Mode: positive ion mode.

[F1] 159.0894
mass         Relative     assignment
97.0746      39
100.9407     58
103.0514     136
105.0428     62           C6H5N2+ (loss of C4H6)
106.9913     55
108.9478     46
112.9539     42
115.0526     252          C9H7+ (loss of CH4N2)
116.0568     80
116.9751     46
117.0569     207
126.9657     39
129.0561     141
130.0641     999          C9H8N+ (loss of CH3N)
131.0677     150
132.0796     70           C9H10N+ (loss of HCN)
138.0553     47
142.0633     81           C10H8N+ (loss of NH3)
155.0756     44
156.0628     47
157.0506     41
157.0752     118
Best ion formula, uncertain: C10H11N2+. Retention time: 103 s.
Structure candidates for C10H10N2 [M+H]+, most likely first: 1,5-Naphthalenediamine, Nc1cccc2c(N)cccc12: 0.07 | Nicotyrine, Cn1cccc1-c1cccnc1: 0.05 | something else: 0.88

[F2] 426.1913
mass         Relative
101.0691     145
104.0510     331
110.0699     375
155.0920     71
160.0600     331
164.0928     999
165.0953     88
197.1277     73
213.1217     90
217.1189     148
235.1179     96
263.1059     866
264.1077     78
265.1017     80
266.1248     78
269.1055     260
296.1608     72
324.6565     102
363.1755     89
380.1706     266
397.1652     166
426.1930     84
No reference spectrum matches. Formula: undetermined. By mass alone: 101.0691 C4H9N2O+. Retention time: 218 s.

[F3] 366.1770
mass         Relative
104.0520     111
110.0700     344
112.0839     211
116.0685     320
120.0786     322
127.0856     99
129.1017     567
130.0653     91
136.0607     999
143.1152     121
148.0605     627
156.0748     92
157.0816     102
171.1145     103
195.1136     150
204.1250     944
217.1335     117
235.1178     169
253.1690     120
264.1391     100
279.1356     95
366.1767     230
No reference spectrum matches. Formula candidates: C14H29N3O6P+, score 0.13. Neutral losses: C6H10O5 to 204.1250. By mass alone: 116.0685 C5H10NO2+. Retention time: 243 s.

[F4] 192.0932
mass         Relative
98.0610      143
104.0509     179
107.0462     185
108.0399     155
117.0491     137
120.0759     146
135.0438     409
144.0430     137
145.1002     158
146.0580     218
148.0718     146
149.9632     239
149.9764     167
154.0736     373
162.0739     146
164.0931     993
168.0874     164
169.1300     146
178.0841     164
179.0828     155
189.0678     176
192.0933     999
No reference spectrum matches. Formula: undetermined. Retention time: 261 s.

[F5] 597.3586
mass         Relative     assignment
110.0707     208          C5H8N3+
116.0683     337
120.0784     171          C8H10N+
129.0995     363
169.1330     178          C9H17N2O+
171.1129     165          C8H15N2O2+
183.1491     593          C10H19N2O+
195.1112     181          C10H15N2O2+
200.1397     238
211.1440     478
213.1232     572
213.1635     170          C16H21+
217.1182     999
244.1306     428          C15H18NO2+
246.1312     164
268.1656     330
312.1918     664
314.1704     742
316.1852     216
427.2560     970          C25H35N2O4+ (loss of C3H14N4O4)
428.2550     204
482.2996     390
C28H49N6O8+; most likely C28H48N6O8 as [M+H]+. No structure assigned. Class: Polypeptides. Retention time: 266 s.

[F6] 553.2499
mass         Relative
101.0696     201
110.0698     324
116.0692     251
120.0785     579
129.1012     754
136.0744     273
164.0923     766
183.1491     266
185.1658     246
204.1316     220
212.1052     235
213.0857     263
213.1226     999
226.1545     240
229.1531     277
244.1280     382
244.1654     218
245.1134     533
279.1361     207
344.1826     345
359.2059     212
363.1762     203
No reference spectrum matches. Formula: undetermined. By mass alone: 116.0692 C5H10NO2+, 101.0696 C4H9N2O+. Retention time: 291 s.

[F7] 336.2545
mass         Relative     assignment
100.1103     275          C6H14N+
112.0854     399
114.0896     341          C6H12NO+
116.0692     999          C5H10NO2+
120.0793     104          C8H10N+
128.1063     103          C7H14NO+
142.0851     838          C7H12NO2+ (loss of C13H22O)
156.1006     156          C8H14NO2+ (loss of C12H20O)
166.0604     81
185.1643     250
210.1465     96           C12H20NO2+ (loss of C8H14O)
211.1805     78
213.1597     349
225.1701     276
227.1752     398          C17H23+ (loss of C3H11NO3)
235.1064     86
237.1345     259
244.1291     161
244.2121     115
283.7180     184
284.2186     99           C16H30NO3+ (loss of C4H4)
326.2430     442
C20H34NO3+; most likely C20H33NO3 as [M+H]+. No structure assigned. Retention time: 313 s.
Structure candidates for C20H33NO3 [M+H]+, most likely first: Oxeladin, CCN(CC)CCOCCOC(=O)C(CC)(CC)c1ccccc1: 0.24 | CCCCCCCCCCCNC(Cc1ccc(O)cc1)C(=O)O: 0.06 | something else: 0.70

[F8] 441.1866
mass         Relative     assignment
99.0898      86           C5H11N2+
110.0695     81
116.0690     999          C5H10NO2+
120.0785     125          C8H10N+
129.1010     243
136.0751     120          C8H10NO+
155.0800     152          C7H11N2O2+
164.0927     815
165.0975     70
183.1498     67
217.1332     102          C13H17N2O+
233.1286     72
245.1281     89
257.1948     76
261.1236     90
337.2221     58
365.2179     75
374.2896     73
385.2922     77
408.1913     50
409.2924     108
427.3024     217
Best ion formula, uncertain: C20H29N2O9+. This spectrum alone may not be enough to confirm it. Retention time: 348 s.

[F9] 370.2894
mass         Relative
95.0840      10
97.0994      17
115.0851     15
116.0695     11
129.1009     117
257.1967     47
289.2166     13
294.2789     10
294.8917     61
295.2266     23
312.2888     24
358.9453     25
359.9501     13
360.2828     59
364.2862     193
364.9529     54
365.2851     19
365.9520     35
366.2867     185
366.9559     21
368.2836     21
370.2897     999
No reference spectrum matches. Formula: undetermined. By mass alone: 116.0695 C5H10NO2+, 115.0851 C5H11N2O+, 97.0994 C7H13+. Retention time: 355 s.

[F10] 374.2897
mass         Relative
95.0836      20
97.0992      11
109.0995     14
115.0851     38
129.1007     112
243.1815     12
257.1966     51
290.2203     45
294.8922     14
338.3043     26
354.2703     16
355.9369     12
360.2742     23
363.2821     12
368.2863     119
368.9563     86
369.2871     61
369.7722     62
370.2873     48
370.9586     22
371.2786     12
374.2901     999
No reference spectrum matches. Formula: undetermined. By mass alone: 115.0851 C5H11N2O+, 97.0992 C7H13+. Retention time: 376 s.

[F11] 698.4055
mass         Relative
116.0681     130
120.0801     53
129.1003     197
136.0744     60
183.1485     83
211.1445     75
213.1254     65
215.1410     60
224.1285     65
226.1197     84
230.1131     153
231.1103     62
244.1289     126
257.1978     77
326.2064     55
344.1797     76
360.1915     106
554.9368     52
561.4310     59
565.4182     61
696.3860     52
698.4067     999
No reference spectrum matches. Formula: undetermined. By mass alone: 120.0801 C8H10N+, 116.0681 C5H10NO2+. Retention time: 381 s.

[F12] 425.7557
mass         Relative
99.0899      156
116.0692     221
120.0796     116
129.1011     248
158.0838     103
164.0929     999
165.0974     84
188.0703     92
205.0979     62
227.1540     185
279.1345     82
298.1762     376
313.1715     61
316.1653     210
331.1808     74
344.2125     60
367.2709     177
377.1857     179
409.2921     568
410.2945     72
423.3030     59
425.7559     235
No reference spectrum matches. Formula: undetermined. By mass alone: 116.0692 C5H10NO2+, 99.0899 C5H11N2+. Retention time: 382 s.

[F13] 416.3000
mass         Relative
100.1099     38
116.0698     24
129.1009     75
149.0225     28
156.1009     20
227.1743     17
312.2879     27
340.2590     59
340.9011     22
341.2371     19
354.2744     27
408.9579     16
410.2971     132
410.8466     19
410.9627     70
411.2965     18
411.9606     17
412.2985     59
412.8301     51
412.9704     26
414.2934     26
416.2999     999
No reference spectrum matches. Formula: undetermined. By mass alone: 116.0698 C5H10NO2+, 100.1099 C6H14N+. Retention time: 394 s.

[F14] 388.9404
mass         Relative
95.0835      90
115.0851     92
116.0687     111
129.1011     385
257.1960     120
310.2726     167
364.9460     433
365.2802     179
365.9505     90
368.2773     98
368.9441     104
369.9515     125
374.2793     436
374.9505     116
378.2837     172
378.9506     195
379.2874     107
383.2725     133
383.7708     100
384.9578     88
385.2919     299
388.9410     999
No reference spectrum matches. Formula: undetermined. By mass alone: 116.0687 C5H10NO2+, 115.0851 C5H11N2O+. Retention time: 395 s.

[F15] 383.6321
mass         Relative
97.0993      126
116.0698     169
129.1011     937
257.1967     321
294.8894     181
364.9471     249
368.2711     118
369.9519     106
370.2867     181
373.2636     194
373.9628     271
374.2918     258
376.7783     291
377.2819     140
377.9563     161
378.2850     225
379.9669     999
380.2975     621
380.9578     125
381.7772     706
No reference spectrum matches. Formula: undetermined. By mass alone: 116.0698 C5H10NO2+, 97.0993 C7H13+. Retention time: 395 s.

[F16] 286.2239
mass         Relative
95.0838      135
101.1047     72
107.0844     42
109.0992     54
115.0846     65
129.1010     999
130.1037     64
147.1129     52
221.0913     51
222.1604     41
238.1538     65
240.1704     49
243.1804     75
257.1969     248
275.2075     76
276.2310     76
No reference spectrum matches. Formula: undetermined. By mass alone: 115.0846 C5H11N2O+, 101.1047 C5H13N2+. Retention time: 404 s.

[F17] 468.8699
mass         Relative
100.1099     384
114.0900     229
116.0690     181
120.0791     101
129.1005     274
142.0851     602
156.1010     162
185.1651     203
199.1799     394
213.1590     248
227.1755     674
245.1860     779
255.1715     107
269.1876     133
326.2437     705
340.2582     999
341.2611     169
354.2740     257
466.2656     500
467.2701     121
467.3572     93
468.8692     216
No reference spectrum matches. Formula: undetermined. By mass alone: 116.0690 C5H10NO2+, 100.1099 C6H14N+. Retention time: 418 s.

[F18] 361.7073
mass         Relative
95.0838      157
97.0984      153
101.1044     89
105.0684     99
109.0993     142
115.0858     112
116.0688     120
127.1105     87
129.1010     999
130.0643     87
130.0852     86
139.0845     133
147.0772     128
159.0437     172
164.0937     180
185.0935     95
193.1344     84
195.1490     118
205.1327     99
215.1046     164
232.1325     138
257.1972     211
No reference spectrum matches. Formula: undetermined. By mass alone: 130.0643 C9H8N+, 116.0688 C5H10NO2+, 115.0858 C5H11N2O+, 97.0984 C7H13+. Retention time: 430 s.

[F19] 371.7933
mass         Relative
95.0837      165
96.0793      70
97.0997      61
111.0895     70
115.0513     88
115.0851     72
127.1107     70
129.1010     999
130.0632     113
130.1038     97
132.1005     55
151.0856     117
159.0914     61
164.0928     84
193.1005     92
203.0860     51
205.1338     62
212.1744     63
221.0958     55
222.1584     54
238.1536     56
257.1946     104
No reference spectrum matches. Formula: undetermined. By mass alone: 115.0851 C5H11N2O+, 97.0997 C7H13+. Retention time: 444 s.

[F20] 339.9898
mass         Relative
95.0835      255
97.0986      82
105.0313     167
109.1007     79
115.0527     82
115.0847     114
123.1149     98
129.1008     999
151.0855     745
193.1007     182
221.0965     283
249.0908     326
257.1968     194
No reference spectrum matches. Formula: undetermined. By mass alone: 115.0847 C5H11N2O+, 109.1007 C8H13+, 97.0986 C7H13+. Retention time: 447 s.

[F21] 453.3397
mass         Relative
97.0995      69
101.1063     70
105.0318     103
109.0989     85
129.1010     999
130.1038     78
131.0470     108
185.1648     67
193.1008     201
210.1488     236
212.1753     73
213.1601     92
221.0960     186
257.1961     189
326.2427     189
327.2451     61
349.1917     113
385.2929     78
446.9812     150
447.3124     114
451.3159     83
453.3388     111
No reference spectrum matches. Formula: undetermined. By mass alone: 101.1063 C5H13N2+, 97.0995 C7H13+. Retention time: 463 s.

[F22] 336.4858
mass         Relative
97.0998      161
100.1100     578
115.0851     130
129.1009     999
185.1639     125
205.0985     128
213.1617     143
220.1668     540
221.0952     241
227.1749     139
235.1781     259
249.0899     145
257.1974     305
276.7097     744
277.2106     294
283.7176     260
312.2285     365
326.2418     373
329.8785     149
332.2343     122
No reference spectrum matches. Formula: undetermined. By mass alone: 115.0851 C5H11N2O+, 100.1100 C6H14N+, 97.0998 C7H13+. Retention time: 491 s.

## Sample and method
Organism or sample type: Xenorhabdus
MS platform: impact
Preparation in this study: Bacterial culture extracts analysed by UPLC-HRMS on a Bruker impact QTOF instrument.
Title: Xenorhabdus Photorhabdus GoetheUni
Keywords: Xenorhabdus, Photorhabus
